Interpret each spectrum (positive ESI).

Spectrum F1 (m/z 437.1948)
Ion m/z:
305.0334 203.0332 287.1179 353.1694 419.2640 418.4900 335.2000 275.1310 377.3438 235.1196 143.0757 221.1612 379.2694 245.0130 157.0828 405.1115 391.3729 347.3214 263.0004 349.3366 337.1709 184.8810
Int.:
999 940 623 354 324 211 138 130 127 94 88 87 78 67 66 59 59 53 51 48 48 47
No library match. Tentative formulas, best first: C18H33N2O8S+, score 0.16. Observed at 84.0 min. Collision energy 35.

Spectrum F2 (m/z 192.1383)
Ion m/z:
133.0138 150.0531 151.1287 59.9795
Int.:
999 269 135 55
Best ion formula, uncertain: C12H18NO+. Much of the strong signal is not assigned to this ion. Observed at 96.5 min. Collision energy 35.

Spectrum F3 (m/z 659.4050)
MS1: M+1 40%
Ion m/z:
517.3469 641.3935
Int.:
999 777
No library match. Tentative formulas, best first: C40H55N2O6+, score 0.57. The first would be C40H54N2O6 as [M+H]+. Under C40H55N2O6+: peaks explained: 641.3935 C40H53N2O5+, 517.3469 C38H45O+. Precursor loses H2O to 641.3935. Observed at 90.3 min. Collision energy 35.

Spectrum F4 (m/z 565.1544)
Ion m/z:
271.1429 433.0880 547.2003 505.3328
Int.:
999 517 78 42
Best ion formula, uncertain: C26H29O14+. This scan alone may not settle the call. Much of the strong signal is not assigned to this ion. Observed at 80.0 min. Collision energy 35.

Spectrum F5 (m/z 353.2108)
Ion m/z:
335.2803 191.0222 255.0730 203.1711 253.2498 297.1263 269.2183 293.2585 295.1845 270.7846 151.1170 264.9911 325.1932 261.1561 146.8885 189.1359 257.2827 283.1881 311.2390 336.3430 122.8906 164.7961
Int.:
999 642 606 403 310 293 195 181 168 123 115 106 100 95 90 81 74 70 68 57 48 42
Best ion formula, uncertain: C23H29O3+. This ion alone may not settle the call. Much of the strong signal is not assigned to this ion. Observed at 84.1 min. Collision energy 35.

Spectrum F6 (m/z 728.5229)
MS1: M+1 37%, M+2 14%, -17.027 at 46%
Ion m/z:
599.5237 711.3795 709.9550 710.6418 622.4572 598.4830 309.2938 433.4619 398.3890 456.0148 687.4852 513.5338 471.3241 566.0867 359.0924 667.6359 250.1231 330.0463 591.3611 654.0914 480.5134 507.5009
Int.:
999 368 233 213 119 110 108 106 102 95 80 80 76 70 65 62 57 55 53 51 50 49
Best ion formula, uncertain: C40H75NO8P+. Observed at 96.6 min. Collision energy 35.

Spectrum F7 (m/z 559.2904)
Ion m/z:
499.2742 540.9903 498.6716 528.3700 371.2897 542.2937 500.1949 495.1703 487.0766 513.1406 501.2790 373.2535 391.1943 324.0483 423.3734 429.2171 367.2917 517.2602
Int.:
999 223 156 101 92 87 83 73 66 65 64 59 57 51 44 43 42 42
Best ion formula, uncertain: C31H43O9+. Much of the strong signal is not assigned to this ion. Observed at 81.9 min. Collision energy 35.

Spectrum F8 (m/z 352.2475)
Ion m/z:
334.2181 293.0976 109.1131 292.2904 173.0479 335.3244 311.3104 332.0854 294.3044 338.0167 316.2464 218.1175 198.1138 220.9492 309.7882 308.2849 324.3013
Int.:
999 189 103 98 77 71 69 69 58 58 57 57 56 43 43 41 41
The ion is C20H34NO4+. This scan alone may not settle the call. Much of the strong signal is not assigned to this ion. Observed at 79.1 min. Collision energy 35.

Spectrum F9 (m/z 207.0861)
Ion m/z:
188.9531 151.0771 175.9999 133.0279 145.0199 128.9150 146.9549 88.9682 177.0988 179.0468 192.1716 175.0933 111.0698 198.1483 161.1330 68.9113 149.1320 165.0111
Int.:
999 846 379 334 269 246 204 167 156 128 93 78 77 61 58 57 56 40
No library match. No formula scored well. The spectrum may be mixed. Observed at 79.1 min. Collision energy 35.

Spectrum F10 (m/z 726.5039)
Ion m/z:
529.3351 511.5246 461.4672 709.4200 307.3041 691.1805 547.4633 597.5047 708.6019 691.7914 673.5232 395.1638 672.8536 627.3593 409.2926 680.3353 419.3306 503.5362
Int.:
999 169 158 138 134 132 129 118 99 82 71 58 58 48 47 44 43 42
Best ion formula, uncertain: C38H74NNaO8P+. Much of the strong signal is not assigned to this ion. The spectrum may be mixed. Observed at 90.6 min. Collision energy 35.

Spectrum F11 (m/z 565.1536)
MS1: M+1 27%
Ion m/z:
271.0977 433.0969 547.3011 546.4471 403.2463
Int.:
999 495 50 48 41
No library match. Tentative formulas, best first: C26H29O14+, score 0.82. The first would be C26H28O14 as [M+H]+. Under C26H29O14+: fragment formulas: 433.0969 C17H21O13+, 271.0977 C16H15O4+. Observed at 74.1 min. Collision energy 35.

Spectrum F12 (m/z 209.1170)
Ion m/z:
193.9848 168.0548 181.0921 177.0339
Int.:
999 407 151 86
Best ion formula, uncertain: C12H17O3+. Much of the strong signal is not assigned to this ion. Observed at 84.0 min. Collision energy 35.

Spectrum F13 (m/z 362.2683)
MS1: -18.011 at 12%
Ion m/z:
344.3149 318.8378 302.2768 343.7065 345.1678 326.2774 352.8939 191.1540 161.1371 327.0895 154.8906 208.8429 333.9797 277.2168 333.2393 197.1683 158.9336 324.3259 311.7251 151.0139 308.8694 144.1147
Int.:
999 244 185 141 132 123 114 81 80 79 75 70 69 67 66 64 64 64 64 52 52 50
Best ion formula, uncertain: C22H36NO3+. Much of the strong signal is not assigned to this ion. Observed at 81.2 min. Collision energy 35.

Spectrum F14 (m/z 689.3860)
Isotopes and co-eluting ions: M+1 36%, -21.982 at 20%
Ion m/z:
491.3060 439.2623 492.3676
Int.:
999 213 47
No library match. No formula scored well. Observed at 92.5 min. Collision energy 35.

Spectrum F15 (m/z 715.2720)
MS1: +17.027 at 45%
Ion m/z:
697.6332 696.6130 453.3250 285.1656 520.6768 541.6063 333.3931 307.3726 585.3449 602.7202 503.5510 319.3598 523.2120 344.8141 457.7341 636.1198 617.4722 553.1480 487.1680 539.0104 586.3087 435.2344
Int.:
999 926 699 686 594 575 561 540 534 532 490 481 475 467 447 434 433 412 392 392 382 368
Best ion formula, uncertain: C38H44NaO12+. Much of the strong signal is not assigned to this ion. Observed at 76.7 min. Collision energy 35.

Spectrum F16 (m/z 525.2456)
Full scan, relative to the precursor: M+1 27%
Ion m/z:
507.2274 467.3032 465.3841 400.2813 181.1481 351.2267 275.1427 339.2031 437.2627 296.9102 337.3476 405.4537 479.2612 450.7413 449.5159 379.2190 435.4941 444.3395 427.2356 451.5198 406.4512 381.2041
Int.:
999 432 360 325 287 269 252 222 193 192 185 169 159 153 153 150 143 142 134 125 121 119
Best ion formula, uncertain: C28H38NaO8+. Much of the strong signal is not assigned to this ion. Observed at 73.2 min. Collision energy 35.

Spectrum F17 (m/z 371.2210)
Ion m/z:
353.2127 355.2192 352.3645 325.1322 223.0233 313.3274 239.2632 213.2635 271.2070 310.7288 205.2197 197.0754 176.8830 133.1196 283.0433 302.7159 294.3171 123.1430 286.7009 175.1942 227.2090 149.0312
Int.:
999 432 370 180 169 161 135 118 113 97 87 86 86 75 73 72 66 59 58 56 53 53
Best ion formula, uncertain: C23H31O4+. Much of the strong signal is not assigned to this ion. Observed at 92.9 min. Collision energy 35.

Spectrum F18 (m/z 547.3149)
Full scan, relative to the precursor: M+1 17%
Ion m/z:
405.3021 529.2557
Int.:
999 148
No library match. Tentative formulas, best first: C25H47N4O7S+, score 0.35. Observed at 87.7 min. Collision energy 35.

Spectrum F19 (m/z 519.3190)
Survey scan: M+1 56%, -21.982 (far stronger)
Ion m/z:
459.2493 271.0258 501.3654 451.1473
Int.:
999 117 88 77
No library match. Tentative formulas, best first: C30H44N2NaO4+, score 0.26. Observed at 86.9 min. Collision energy 35.

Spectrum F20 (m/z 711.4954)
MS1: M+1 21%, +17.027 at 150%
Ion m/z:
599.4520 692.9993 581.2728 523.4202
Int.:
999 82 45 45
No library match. Tentative formulas, best first: C40H72O8P+, score 0.25. Observed at 92.0 min. Collision energy 35.

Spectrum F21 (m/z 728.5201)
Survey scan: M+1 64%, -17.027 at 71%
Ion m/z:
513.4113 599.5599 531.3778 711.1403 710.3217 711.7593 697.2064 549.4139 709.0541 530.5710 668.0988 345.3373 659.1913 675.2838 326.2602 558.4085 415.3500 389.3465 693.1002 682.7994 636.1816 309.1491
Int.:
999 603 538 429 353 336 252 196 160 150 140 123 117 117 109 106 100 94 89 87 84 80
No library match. Tentative formulas, best first: C38H76NNaO8P+, score 0.26. Observed at 93.3 min. Collision energy 35.

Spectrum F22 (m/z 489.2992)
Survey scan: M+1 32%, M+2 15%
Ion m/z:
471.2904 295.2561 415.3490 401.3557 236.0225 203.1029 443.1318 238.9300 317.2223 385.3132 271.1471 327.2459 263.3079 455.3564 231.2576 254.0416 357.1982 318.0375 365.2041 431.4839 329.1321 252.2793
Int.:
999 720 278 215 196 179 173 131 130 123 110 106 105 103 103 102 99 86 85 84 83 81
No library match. No formula scored well. Precursor loses H2O to 471.2904, C6H10O5 to 327.2459. Observed at 85.4 min. Collision energy 35.

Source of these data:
Listed for the study as a whole: Petroselinum crispum, blank sample
Acquired on: LTQ-FT (Thermo Fisher Scientific)
Run details: organism: Petroselinum crispum; tissue: shoot; cultivar: Paramount; treatment: greenhouse grown, 15N labeled
Study: LC-MS analysis of parsley
Repository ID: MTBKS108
